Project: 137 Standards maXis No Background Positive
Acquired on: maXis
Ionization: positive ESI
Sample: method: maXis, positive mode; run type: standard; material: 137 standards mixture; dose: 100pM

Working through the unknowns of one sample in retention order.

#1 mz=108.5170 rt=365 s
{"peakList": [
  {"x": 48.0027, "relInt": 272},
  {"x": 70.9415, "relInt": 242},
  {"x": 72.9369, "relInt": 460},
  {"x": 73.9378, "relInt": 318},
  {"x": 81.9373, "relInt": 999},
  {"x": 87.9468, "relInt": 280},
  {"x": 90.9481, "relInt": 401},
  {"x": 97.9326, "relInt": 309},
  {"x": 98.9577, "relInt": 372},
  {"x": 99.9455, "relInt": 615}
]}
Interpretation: Likely inorganic or metal-containing ion. (p = 0.80)

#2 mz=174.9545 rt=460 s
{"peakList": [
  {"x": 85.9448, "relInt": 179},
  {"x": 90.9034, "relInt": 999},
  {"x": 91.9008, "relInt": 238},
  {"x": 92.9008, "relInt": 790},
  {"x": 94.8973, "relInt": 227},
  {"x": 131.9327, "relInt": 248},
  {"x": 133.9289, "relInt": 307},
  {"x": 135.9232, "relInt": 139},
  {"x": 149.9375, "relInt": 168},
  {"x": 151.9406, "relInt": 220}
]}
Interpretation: Likely inorganic or metal-containing ion. This scan alone may not settle the call. (p = 0.72)

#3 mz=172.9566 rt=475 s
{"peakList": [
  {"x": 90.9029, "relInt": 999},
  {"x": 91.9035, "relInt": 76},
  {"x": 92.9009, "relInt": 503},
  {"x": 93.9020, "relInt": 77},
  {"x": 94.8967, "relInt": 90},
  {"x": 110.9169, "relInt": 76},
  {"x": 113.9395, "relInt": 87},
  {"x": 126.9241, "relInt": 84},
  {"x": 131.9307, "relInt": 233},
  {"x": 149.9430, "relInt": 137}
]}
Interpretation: Likely inorganic or metal-containing ion. This scan alone may not settle the call. (p = 0.78)

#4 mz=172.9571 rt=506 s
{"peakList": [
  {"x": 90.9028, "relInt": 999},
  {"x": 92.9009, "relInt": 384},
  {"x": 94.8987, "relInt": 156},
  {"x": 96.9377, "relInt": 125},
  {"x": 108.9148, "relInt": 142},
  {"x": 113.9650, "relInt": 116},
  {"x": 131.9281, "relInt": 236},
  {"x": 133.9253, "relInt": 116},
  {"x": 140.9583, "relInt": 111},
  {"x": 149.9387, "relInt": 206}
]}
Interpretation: Likely inorganic or metal-containing ion. (p = 0.80)

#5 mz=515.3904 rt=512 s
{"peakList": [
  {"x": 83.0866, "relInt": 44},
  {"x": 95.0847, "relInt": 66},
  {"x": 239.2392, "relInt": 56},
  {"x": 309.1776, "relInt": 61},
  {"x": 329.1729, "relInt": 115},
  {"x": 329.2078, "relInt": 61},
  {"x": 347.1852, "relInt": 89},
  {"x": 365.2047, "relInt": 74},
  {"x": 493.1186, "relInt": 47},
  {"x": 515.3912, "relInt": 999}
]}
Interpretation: Not annotated.
